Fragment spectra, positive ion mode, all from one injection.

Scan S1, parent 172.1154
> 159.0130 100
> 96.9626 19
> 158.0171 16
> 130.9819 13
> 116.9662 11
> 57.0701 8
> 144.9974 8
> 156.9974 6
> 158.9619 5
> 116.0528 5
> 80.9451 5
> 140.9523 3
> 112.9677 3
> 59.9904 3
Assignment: Composition C9H18NS+; not identified further. May be an in-source fragment. Some main peaks are unassigned, so the spectrum may be mixed. Observed at 824 s.

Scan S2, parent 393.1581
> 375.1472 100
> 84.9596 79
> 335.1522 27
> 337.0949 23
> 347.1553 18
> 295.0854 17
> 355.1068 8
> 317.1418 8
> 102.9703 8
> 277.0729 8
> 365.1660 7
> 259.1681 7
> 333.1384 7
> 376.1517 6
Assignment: Losses from the precursor: H2O to 375.1472, C4H8 to 337.0949. Observed at 824 s.

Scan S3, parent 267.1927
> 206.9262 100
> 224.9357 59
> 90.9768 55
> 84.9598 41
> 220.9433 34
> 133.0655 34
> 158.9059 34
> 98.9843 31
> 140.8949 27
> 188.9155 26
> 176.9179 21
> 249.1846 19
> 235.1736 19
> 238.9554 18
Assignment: Unassigned. Observed at 825 s.

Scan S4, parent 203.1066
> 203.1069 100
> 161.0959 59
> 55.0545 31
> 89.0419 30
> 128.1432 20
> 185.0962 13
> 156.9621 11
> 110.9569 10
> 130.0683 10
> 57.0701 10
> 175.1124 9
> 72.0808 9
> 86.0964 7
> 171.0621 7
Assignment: Losses from the precursor: H2O to 185.0962, CO to 175.1124, C2H2O to 161.0959. Observed at 825 s.

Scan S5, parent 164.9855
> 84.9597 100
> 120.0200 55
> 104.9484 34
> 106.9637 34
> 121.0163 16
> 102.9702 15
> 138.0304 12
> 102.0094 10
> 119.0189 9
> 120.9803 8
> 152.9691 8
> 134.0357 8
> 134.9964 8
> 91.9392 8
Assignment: Reads as inorganic or metal-containing ion. Estimated probability 0.80. Observed at 825 s.

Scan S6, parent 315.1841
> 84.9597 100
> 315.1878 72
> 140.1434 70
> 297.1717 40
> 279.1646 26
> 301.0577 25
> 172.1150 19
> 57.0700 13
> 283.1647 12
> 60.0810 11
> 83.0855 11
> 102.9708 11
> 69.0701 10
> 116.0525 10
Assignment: Not annotated. Observed at 826 s.

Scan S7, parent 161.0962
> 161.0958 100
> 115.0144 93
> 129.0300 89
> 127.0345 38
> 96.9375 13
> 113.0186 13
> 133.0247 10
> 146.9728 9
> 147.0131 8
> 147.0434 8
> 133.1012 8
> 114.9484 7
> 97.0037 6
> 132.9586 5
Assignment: Ion formula probably C11H13O+. May be an in-source fragment. Some main peaks are unassigned, so the spectrum may be mixed. Observed at 826 s.

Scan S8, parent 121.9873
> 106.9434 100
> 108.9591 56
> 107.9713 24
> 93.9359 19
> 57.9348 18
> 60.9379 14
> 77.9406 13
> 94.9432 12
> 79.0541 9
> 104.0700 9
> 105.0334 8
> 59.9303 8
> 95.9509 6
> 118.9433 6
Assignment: Reads as inorganic or metal-containing ion. Estimated probability 0.80. Observed at 826 s.

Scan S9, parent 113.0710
> 113.0709 100 = C5H9N2O+ precursor
> 69.0447 31 = C3H5N2+ (C2H4O lost)
> 79.0540 4
> 96.0807 3
> 69.0698 3
> 82.0292 2 = C4H4NO+ (CH5N lost)
> 81.0447 2 = C4H5N2+ (CH4O lost)
> 86.0602 2 = C4H8NO+ (HCN lost)
> 68.0494 2 = C4H6N+ (CH3NO lost)
> 97.0648 2
> 95.0613 1 = C5H7N2+ (H2O lost)
> 67.0545 1
> 53.0278 1
Assignment: Tentatively OCCn1ccnc1 (C5H8N2O, [M+H]+). Estimated probability 0.58. Observed at 827 s.
Candidates for C5H8N2O [M+H]+, with the chance of each: OCCn1ccnc1, p=0.58; other, p=0.42

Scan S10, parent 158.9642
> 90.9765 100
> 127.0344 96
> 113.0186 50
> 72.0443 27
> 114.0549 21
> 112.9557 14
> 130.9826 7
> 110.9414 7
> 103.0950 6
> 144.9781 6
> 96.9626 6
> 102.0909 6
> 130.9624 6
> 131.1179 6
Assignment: No confident match or formula. Observed at 827 s.

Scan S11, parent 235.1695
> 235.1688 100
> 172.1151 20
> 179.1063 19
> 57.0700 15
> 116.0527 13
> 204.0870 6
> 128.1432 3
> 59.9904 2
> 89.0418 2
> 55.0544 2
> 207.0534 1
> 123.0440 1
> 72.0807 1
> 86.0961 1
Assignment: Composition C15H23O2+; not identified further. May be an in-source fragment. Observed at 827 s.

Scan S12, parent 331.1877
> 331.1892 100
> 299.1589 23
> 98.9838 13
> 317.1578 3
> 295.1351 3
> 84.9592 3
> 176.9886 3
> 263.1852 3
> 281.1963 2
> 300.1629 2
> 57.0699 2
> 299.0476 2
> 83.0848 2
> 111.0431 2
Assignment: Ion formula probably C18H28NaO4+. This scan alone may not settle the call. Observed at 828 s.

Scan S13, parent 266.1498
> 210.0870 100 = C9H12N3O3+ (C4H8 lost)
> 127.0500 73 = C5H7N2O2+
> 84.0443 41 = C4H6NO+
> 130.0241 26 = C3H4N3O3+
> 81.0697 21 = C6H9+
> 170.0565 13 = C6H8N3O3+ (C7H12 lost)
> 206.9281 8
> 57.0702 8 = C4H9+
> 237.9076 7
> 235.1697 5
> 224.9363 5
> 99.0187 5 = C3H3N2O2+
> 56.0132 4 = C2H2NO+
> 84.9596 4
Assignment: Likely formula C13H19N3O3 ([M+H]+, ion C13H20N3O3+). Estimated probability 0.76. Observed at 828 s.
Candidates for C13H19N3O3 [M+H]+, with the chance of each: C=CCn1c(=O)n(CC=C)c(=O)n(C(C)(C)C)c1=O (in silico), p=0.10; 1-butyl-3,5-bis(prop-2-enyl)-1,3,5-triazinane-2,4,6-trione, C=CCn1c(=O)n(CC=C)c(=O)n(CCCC)c1=O, p=0.04; other, p=0.86

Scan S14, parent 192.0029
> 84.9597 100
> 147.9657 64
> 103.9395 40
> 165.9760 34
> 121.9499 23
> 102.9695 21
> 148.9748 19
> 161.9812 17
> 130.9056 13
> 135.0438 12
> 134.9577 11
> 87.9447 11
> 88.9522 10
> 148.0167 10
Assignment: Reads as inorganic or metal-containing ion. Estimated probability 0.80. Observed at 829 s.

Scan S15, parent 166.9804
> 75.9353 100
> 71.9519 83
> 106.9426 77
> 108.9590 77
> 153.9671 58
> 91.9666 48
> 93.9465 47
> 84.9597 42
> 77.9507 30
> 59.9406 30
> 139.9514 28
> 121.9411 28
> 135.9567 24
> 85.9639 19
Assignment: Reads as inorganic or metal-containing ion. Estimated probability 0.80. Observed at 829 s.

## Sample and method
Organism: Mus musculus
Instrument: Q Exactive HF
Sample metadata: material: pancreatic islets
Study: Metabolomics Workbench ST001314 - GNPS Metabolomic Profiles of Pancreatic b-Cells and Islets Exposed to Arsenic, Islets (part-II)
